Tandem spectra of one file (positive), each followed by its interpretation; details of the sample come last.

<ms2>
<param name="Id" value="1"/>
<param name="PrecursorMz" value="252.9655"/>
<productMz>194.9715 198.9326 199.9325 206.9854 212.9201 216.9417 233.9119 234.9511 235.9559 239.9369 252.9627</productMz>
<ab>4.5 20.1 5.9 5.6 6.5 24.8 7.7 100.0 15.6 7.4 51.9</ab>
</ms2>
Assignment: Likely inorganic or metal-containing ion. Confidence 0.80. It comes off at 80 s.

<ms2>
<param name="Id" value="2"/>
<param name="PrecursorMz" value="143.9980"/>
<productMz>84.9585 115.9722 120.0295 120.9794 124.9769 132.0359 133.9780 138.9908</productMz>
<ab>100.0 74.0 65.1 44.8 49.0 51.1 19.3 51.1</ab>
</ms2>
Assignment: Likely inorganic or metal-containing ion. A better scan would help confirm this. Confidence 0.71. It comes off at 131 s.

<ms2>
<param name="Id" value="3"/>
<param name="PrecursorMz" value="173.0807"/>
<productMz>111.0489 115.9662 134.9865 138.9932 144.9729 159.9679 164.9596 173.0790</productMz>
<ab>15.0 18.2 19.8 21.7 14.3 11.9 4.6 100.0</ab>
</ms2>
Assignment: Tentative composition C6H14NaO4+. This ion alone may not settle the call. It comes off at 96 s.

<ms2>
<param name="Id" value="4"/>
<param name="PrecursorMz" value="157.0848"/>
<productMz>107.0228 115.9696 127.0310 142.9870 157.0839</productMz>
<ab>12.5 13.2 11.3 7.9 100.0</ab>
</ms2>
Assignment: Tentative composition C6H14NaO3+. A better scan would help confirm this. It comes off at 129 s.

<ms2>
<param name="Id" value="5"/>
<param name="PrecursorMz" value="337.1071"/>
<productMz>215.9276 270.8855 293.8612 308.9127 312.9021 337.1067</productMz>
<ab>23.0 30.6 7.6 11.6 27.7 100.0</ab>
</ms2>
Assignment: Tentative composition C20H17O5+. It comes off at 86 s.

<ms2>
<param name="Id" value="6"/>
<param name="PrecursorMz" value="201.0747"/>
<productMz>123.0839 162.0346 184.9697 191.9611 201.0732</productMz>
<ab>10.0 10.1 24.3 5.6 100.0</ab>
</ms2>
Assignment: Likely inorganic or metal-containing ion. A better scan would help confirm this. Confidence 0.78. It comes off at 89 s.

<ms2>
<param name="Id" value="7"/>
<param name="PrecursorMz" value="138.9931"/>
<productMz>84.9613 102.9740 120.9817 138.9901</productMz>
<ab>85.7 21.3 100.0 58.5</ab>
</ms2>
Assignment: Reads as calcium adduct ion (CaCH7O5+). Confidence 0.79. It comes off at 123 s.

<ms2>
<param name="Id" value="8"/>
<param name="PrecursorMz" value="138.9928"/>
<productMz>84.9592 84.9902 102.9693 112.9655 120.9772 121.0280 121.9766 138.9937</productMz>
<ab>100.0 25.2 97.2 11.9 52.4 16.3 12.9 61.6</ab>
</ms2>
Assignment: Reads as calcium adduct ion (CaCH7O5+). Confidence 0.79. It comes off at 89 s.

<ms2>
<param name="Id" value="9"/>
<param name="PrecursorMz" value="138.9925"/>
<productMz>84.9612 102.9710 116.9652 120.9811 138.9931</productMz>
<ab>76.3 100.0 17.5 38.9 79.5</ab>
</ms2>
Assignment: Reads as calcium adduct ion (CaCH7O5+). Confidence 0.79. It comes off at 91 s.

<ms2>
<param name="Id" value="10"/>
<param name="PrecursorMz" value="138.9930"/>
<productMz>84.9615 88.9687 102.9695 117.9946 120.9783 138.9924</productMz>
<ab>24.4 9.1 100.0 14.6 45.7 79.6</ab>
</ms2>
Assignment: Reads as calcium adduct ion (CaCH7O5+). Confidence 0.79. It comes off at 127 s.

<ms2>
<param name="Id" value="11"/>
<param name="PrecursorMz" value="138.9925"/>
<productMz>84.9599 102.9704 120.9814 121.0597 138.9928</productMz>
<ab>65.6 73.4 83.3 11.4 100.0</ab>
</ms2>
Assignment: Reads as calcium adduct ion (CaCH7O5+). Confidence 0.79. It comes off at 125 s.

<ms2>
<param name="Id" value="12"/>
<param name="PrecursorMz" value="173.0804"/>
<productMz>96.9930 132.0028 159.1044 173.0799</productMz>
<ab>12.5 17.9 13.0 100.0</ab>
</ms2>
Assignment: Tentative composition C6H14NaO4+. This ion alone may not settle the call. It comes off at 92 s.

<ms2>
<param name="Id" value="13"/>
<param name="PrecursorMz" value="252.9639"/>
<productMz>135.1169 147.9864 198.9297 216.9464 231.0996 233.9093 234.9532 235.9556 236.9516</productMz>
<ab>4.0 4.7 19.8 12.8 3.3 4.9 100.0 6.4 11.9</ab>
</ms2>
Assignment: Likely inorganic or metal-containing ion. Confidence 0.80. It comes off at 89 s.

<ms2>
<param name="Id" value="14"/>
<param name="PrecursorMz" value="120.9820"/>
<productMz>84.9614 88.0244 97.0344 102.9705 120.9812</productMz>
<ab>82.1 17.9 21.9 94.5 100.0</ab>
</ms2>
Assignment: Likely inorganic or metal-containing ion. A better scan would help confirm this. Confidence 0.76. It comes off at 130 s.

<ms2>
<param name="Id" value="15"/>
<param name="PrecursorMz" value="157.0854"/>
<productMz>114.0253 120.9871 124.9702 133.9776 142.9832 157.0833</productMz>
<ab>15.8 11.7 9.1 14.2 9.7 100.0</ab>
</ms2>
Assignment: Tentative composition C6H14NaO3+. A better scan would help confirm this. It comes off at 125 s.

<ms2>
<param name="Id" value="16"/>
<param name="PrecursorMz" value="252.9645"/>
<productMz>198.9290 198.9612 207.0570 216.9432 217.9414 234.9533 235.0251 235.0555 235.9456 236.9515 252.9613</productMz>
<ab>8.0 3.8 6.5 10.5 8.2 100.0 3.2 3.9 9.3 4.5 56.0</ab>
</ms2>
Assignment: Likely inorganic or metal-containing ion. Confidence 0.80. It comes off at 107 s.

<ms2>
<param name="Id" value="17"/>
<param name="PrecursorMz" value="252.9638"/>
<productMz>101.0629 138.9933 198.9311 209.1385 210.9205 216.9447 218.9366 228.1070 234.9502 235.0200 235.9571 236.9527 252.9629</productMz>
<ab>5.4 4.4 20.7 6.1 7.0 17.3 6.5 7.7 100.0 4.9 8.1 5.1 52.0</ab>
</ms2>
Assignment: Likely inorganic or metal-containing ion. Confidence 0.80. It comes off at 85 s.

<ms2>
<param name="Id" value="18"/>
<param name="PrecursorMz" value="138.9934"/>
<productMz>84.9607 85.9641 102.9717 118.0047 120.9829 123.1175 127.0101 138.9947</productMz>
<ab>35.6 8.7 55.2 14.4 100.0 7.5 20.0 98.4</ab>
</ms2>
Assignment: Reads as calcium adduct ion (CaCH7O5+). Confidence 0.79. It comes off at 93 s.

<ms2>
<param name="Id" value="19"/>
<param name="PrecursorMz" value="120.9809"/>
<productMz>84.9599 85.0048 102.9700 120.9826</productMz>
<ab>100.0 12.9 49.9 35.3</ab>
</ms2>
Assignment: Likely inorganic or metal-containing ion. A better scan would help confirm this. Confidence 0.77. It comes off at 117 s.

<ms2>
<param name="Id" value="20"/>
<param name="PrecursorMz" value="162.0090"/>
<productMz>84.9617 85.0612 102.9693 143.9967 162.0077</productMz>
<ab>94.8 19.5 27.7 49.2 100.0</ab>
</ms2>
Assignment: Likely inorganic or metal-containing ion. Confidence 0.80. It comes off at 85 s.

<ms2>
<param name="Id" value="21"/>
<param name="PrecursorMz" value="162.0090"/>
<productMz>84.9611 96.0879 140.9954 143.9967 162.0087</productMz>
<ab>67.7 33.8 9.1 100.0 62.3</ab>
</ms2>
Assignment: Likely inorganic or metal-containing ion. A better scan would help confirm this. Confidence 0.78. It comes off at 125 s.

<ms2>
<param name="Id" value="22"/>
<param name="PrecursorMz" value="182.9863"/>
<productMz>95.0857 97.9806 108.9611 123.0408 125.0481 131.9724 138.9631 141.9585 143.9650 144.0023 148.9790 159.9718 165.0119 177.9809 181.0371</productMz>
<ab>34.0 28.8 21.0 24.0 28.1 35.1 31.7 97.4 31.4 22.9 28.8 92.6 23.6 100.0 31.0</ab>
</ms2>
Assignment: Tentative composition C9H4NaOS+. A better scan would help confirm this. Some main peaks are unassigned, so the spectrum may be mixed. It comes off at 74 s.

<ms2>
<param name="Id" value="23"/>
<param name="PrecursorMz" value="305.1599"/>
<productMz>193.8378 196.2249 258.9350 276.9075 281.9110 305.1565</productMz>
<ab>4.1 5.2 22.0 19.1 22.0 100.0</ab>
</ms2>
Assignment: Tentative composition C12H26NaO7+. This ion alone may not settle the call. It comes off at 71 s.

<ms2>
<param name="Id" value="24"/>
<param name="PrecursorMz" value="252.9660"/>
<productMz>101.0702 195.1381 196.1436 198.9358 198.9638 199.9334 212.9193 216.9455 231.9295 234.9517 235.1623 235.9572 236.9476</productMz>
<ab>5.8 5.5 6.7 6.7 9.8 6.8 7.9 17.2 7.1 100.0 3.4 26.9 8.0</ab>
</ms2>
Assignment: Likely inorganic or metal-containing ion. Confidence 0.80. It comes off at 72 s.

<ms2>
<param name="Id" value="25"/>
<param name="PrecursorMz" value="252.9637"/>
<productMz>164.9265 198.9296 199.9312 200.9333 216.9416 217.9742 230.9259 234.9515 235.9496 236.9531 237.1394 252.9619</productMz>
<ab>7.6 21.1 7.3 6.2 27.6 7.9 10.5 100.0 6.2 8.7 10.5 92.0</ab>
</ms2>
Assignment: Likely inorganic or metal-containing ion. Confidence 0.80. It comes off at 96 s.

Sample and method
Mass spectrometer: maXis
Study design: Skin swabs from healthy women were analysed by LC-MS/MS to study chemical changes on facial skin relevant to a beauty product. Samples come from several skin sites (A and B series, sites 01-03) across panelists and plates, with blanks and a reference personal care product.
Sample: run type: pooled QC; method: C18 reverse phase, ESI positive, maXis
Project: Shiseido skin samples
Tags: skin, beauty products
